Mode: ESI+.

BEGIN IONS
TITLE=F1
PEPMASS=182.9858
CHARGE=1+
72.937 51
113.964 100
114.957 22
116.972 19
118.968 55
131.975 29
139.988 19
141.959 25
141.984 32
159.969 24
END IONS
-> Reads as inorganic or metal-containing ion. Retention time: 7.7 min.

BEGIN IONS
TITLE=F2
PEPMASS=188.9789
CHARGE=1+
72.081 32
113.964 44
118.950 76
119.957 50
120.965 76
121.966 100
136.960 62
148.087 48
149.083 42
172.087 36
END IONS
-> No confident match or formula. Retention time: 7.8 min.

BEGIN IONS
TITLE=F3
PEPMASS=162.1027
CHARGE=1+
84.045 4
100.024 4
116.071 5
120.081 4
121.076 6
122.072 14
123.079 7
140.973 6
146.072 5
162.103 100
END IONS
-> Ion formula probably C9H12N3+. Retention time: 7.7 min.
Assigned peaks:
- 162.103 precursor
- 146.072 C8H8N3+ (loss of CH4)
- 123.079 C6H9N3+•
- 122.072 C6H8N3+ (loss of C3H4)
- 121.076 C7H9N2+ (loss of C2H3N)
- 120.081 C8H10N+ (loss of CH2N2)

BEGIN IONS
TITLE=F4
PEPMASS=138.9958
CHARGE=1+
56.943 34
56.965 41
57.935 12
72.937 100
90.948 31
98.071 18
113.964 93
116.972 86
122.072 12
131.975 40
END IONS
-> Reads as inorganic or metal-containing ion. Retention time: 7.8 min.

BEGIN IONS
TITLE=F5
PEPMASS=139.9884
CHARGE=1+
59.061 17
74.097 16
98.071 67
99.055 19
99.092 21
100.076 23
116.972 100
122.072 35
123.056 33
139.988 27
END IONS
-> Reads as inorganic or metal-containing ion. A better scan would help confirm this. Retention time: 7.7 min.

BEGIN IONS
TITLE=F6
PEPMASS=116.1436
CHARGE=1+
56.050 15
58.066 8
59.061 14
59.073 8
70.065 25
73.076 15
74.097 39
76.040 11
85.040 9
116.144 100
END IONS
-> Ion formula probably C7H18N+. Retention time: 7.7 min.

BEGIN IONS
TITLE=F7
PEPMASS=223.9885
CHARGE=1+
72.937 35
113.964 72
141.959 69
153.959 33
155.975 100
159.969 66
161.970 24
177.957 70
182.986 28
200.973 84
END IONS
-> Reads as inorganic or metal-containing ion. Retention time: 7.7 min.

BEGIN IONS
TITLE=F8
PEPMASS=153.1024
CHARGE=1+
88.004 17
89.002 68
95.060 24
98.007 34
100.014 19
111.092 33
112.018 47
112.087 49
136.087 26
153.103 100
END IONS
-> Ion formula probably C8H13N2O+. Retention time: 7.7 min.

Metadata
Sample origin: Mus musculus
MS platform: Q-Exactive
Genotype: Apoe knockout
Material: feces
Project: ApoEKO IHC mousegut
